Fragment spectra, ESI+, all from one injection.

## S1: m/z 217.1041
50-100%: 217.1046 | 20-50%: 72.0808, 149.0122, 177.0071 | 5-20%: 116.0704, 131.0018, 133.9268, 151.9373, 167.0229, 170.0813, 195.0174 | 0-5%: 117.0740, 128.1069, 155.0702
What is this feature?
Ion formula probably C8H18NaO5+. This spectrum alone may not be enough to confirm it. Some main peaks are unassigned, so the spectrum may be mixed. Elutes at 133 s.

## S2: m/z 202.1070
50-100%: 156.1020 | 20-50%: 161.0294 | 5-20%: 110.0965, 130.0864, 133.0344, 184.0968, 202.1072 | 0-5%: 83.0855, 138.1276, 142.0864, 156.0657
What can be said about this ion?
Ion C9H16NO4+, likely [M+H]+ of C9H15NO4; structure open. Confidence 0.80. Elutes at 133 s.
Annotated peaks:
- 110.0965: C7H12N+ (C2H4O4 lost)
- 130.0864: C6H12NO2+ (C3H4O2 lost)
- 142.0864: C7H12NO2+ (C2H4O2 lost)
- 156.1020: C8H14NO2+ (CH2O2 lost)
- 184.0968: C9H14NO3+ (H2O lost)
- 202.1072: C9H16NO4+ precursor

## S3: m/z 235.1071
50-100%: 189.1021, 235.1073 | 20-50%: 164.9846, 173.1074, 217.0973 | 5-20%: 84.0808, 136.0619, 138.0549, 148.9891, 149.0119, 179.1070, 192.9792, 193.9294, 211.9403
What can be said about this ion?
Ion C12H15N2O3+, likely [M+H]+ of C12H14N2O3; structure open. Confidence 0.73. Elutes at 134 s.
Annotated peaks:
- 84.0808: C5H10N+
- 138.0549: C7H8NO2+ (C5H7NO lost)
- 173.1074: C11H13N2+ (CH2O3 lost)
- 179.1070: C11H15O2+ (CN2O lost)
- 189.1021: C11H13N2O+ (CH2O2 lost)
- 217.0973: C12H13N2O2+ (H2O lost)
- 235.1073: C12H15N2O3+ precursor

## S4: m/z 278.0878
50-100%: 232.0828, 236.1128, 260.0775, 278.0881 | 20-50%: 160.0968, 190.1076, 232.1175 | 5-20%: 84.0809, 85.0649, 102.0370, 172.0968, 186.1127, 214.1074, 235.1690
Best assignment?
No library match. Formula: undetermined. Precursor loses H2O to 260.0775, CH2O2 to 232.0828. By mass alone: 172.0968 C8H14NO3+, 160.0968 C7H14NO3+, 85.0649 C5H9O+, 84.0809 C5H10N+. Elutes at 134 s.

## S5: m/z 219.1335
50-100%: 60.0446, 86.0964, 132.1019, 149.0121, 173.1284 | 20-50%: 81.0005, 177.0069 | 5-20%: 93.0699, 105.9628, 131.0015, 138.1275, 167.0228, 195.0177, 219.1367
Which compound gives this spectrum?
[M+H]+ of C9H18N2O4; a weak lead is Serylleucine, CC(C)CC(NC(=O)C(N)CO)C(=O)O or something close to it. Confidence 0.61. Elutes at 135 s.
Annotated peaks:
- 60.0446: C2H6NO+
- 86.0964: C5H12N+
- 93.0699: C7H9+
- 132.1019: C6H14NO2+ (C3H5NO2 lost)
- 173.1284: C8H17N2O2+ (CH2O2 lost)
Ranked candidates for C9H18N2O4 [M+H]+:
- Serylleucine, CC(C)CC(NC(=O)C(N)CO)C(=O)O 0.21
- Ser-Ile, CCC(C)C(NC(=O)C(N)CO)C(=O)O 0.04
- not listed 0.75

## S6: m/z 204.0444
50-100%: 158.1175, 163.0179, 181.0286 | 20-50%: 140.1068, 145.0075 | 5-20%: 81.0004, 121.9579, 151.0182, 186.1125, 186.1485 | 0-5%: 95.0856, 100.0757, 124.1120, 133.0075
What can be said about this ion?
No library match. Formula: undetermined. Elutes at 136 s.

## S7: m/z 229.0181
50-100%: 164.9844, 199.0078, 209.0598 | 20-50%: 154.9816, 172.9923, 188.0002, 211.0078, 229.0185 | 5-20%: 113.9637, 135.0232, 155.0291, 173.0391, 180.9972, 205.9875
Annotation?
Probably not a sample metabolite as such: iron adduct ion, FeC5H17O4S+. A better scan would help confirm this. Confidence 0.87. Elutes at 137 s.

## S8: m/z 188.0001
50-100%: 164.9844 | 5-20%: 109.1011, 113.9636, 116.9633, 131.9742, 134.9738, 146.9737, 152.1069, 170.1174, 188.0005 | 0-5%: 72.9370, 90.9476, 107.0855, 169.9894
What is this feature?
Reads as inorganic or metal-containing ion. Confidence 0.80. Elutes at 138 s.

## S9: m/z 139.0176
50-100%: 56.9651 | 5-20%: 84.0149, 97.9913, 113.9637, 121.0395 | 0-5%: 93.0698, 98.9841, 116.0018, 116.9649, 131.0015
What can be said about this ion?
Probably not a sample metabolite as such: calcium adduct ion, CaC4H7N2O+. Confidence 0.92. Elutes at 139 s.

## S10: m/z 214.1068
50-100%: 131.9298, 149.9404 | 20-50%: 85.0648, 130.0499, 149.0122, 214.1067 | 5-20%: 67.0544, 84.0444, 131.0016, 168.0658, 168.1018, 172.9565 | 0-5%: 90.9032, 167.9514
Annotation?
The ion is C10H16NO4+. May be an in-source fragment. Some main peaks are unassigned, so the spectrum may be mixed. Elutes at 140 s.

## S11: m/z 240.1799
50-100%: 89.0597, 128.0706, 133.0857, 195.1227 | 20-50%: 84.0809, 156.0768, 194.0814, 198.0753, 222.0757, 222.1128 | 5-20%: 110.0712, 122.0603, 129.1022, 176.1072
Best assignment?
The ion is C10H26NO5+. A better scan would help confirm this. Confidence 0.97. Elutes at 140 s.
Annotated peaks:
- 89.0597: C4H9O2+
- 195.1227: C8H19O5+ (C2H7N lost)

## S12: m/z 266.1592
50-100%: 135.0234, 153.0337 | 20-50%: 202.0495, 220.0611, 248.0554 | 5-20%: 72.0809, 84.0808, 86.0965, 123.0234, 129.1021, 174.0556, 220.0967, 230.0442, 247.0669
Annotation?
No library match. Formula: undetermined. Precursor loses C6H12O6 to 86.0965. By mass alone: 129.1021 C6H13N2O+, 86.0965 C5H12N+, 84.0808 C5H10N+, 72.0809 C4H10N+. Elutes at 141 s.

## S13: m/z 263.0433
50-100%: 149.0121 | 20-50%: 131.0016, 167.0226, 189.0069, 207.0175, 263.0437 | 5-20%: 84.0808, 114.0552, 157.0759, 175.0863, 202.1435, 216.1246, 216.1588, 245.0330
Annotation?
Reads as metal adduct ion. Confidence 0.53. Elutes at 141 s.

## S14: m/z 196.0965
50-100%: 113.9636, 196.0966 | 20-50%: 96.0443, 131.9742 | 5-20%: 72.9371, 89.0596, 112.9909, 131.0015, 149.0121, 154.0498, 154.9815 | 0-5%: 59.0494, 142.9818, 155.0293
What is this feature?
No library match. Formula: undetermined. By mass alone: 154.0498 C7H8NO3+, 96.0443 C5H6NO+, 89.0596 C4H9O2+. Elutes at 141 s.

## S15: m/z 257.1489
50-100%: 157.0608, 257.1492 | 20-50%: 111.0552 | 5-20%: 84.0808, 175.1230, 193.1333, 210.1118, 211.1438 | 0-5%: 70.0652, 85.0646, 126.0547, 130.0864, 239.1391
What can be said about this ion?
Ion formula probably C12H21N2O4+. Confidence 0.79. Elutes at 142 s.
Annotated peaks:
- 70.0652: C4H8N+
- 84.0808: C5H10N+
- 85.0646: C5H9O+
- 111.0552: C5H7N2O+
- 126.0547: C6H8NO2+
- 157.0608: C6H9N2O3+
- 175.1230: C11H15N2+ (CH6O4 lost)
- 193.1333: C11H17N2O+ (CH2O2 + H2O lost)
- 210.1118: C11H16NO3+ (CH5NO lost)
- 211.1438: C11H19N2O2+ (CH2O2 lost)
- 239.1391: C12H19N2O3+ (H2O lost)
- 257.1492: C12H21N2O4+ precursor

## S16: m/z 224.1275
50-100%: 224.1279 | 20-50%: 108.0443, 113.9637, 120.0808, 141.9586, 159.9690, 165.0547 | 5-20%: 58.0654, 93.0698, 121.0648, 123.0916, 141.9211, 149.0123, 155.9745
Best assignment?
Ion formula probably C12H18NO3+. A better scan would help confirm this. Elutes at 143 s.

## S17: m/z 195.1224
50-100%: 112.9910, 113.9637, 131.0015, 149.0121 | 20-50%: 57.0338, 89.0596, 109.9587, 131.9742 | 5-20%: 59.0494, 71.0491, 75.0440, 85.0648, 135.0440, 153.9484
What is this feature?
Ion formula probably C8H19O5+. Some main peaks are unassigned, so the spectrum may be mixed. Elutes at 144 s.

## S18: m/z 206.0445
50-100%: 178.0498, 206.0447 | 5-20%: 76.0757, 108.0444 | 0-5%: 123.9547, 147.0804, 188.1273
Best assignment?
Ion C10H8NO4+, likely [M+H]+ of C10H7NO4; structure open. Likely class: Quinolines and derivatives. Confidence 0.80. Elutes at 144 s.
Annotated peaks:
- 108.0444: C6H6NO+ (C4H2O3 lost)
- 178.0498: C9H8NO3+ (CO lost)
- 206.0447: C10H8NO4+ precursor
Ranked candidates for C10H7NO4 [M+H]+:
- xanthurenic acid, O=C(O)c1cc(O)c2cccc(O)c2n1 0.30
- 6-hydroxykynurenic acid, O=C(O)c1cc(=O)c2cc(O)ccc2[nH]1 0.05
- (8-hydroxy-4-oxo-1H-quinolin-2-yl) formate, O=COc1cc(=O)c2cccc(O)c2[nH]1 0.03
- not listed 0.62

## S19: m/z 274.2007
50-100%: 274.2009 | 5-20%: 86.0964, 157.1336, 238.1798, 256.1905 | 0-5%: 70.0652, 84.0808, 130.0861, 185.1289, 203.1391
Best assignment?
Ion C14H28NO4+, likely [M+H]+ of C14H27NO4; structure open. Confidence 0.85. Elutes at 145 s.
Annotated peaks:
- 70.0652: C4H8N+
- 84.0808: C5H10N+
- 86.0964: C5H12N+
- 130.0861: C6H12NO2+
- 238.1798: C14H24NO2+ (2 H2O lost)
- 256.1905: C14H26NO3+ (H2O lost)
- 274.2009: C14H28NO4+ precursor

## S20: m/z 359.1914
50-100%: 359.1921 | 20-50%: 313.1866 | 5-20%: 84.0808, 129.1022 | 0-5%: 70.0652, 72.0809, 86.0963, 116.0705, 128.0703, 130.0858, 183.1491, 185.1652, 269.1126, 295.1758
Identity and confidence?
Ion C15H27N4O6+, likely [M+H]+ of C15H26N4O6; structure open. A better scan would help confirm this. Confidence 0.85. Elutes at 145 s.
Annotated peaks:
- 70.0652: C4H8N+
- 72.0809: C4H10N+
- 84.0808: C5H10N+
- 86.0963: C5H12N+
- 128.0703: C6H10NO2+
- 129.1022: C6H13N2O+
- 183.1491: C10H19N2O+
- 269.1126: C12H17N2O5+ (C3H10N2O lost)
- 295.1758: C14H23N4O3+ (CH2O2 + H2O lost)
- 313.1866: C14H25N4O4+ (CH2O2 lost)
- 359.1921: C15H27N4O6+ precursor
Ranked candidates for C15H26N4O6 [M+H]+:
- CC(C)CC(NC(=O)CN)C(=O)N1CC(O)CC1C(=O)NCC(=O)O (in silico) 0.08
- CCC(C)C(NC(=O)CN)C(=O)N1CC(O)CC1C(=O)NCC(=O)O (in silico) 0.03
- not listed 0.89

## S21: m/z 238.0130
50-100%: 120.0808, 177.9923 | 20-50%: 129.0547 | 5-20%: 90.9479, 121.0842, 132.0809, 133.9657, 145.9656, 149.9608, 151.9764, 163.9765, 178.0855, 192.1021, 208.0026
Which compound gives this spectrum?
Reads as inorganic or metal-containing ion. Confidence 0.80. Elutes at 146 s.

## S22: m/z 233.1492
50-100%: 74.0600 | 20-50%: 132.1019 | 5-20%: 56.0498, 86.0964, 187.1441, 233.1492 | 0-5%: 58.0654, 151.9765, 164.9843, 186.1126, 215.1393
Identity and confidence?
Ion C10H21N2O4+, likely [M+H]+ of C10H20N2O4; structure open. Likely class: Carboxylic acids and derivatives. Confidence 0.99. Elutes at 146 s.
Annotated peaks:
- 56.0498: C3H6N+
- 74.0600: C3H8NO+
- 86.0964: C5H12N+
- 132.1019: C6H14NO2+
- 187.1441: C9H19N2O2+ (CH2O2 lost)
- 233.1492: C10H21N2O4+ precursor
Ranked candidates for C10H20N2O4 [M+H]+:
- Threonylleucine, CC(C)CC(NC(=O)C(N)C(C)O)C(=O)O 0.30
- Thr-Ile, CCC(C)C(NC(=O)C(N)C(C)O)C(=O)O 0.10
- not listed 0.60

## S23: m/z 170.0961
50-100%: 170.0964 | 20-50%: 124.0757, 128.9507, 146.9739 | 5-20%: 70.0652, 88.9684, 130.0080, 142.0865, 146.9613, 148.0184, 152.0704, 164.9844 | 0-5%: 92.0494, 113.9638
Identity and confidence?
Ion formula probably C12H12N+. Elutes at 147 s.

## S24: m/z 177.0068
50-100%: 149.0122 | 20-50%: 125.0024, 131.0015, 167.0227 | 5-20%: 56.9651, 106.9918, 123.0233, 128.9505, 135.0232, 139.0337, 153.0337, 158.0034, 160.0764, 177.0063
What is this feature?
Probably not a sample metabolite as such: calcium adduct ion, CaC5H8NO2Na+. Confidence 0.93. Elutes at 147 s.

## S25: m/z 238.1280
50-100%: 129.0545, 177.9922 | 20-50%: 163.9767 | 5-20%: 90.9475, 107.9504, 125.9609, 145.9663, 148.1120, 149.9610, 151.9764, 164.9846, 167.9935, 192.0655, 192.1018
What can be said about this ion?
Ion formula probably C9H20NO6+. This ion alone may not settle the call. Some main peaks are unassigned, so the spectrum may be mixed. Elutes at 147 s.

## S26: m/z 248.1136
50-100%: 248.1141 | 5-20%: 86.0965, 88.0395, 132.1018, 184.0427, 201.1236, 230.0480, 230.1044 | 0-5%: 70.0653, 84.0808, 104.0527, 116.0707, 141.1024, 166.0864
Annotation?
Ion formula probably C10H19N2O3S+. The selected precursor is its M+1 isotope peak. Confidence 0.65. Elutes at 148 s.

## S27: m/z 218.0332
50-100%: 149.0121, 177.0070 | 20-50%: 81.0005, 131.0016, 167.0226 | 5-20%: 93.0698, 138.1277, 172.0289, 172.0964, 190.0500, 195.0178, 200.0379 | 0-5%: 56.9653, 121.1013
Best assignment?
Reads as metal adduct ion. Confidence 0.84. Elutes at 148 s.

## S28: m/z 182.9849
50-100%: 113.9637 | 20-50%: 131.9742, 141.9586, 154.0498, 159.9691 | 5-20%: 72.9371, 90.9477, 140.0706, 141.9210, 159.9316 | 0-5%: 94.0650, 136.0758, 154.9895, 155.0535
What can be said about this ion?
Reads as inorganic or metal-containing ion. Confidence 0.80. Elutes at 149 s.

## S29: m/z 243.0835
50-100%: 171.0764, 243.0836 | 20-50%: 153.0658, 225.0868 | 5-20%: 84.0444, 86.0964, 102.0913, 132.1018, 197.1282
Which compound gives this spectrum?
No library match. Formula: undetermined. By mass alone: 171.0764 C7H11N2O3+, 153.0658 C7H9N2O2+, 84.0444 C4H6NO+. Elutes at 150 s.

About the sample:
Organism or sample type: Gorilla gorilla
MS platform: Q Exactive
Preparation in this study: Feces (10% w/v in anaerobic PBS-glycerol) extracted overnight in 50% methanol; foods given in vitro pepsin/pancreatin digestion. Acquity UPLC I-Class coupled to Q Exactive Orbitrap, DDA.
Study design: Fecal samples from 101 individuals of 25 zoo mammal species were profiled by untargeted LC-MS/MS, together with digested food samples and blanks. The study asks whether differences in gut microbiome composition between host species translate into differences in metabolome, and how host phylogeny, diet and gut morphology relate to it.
Method: LC-MS/MS, Q Exactive, DDA
Extract: 50% methanol
Material: feces
Study: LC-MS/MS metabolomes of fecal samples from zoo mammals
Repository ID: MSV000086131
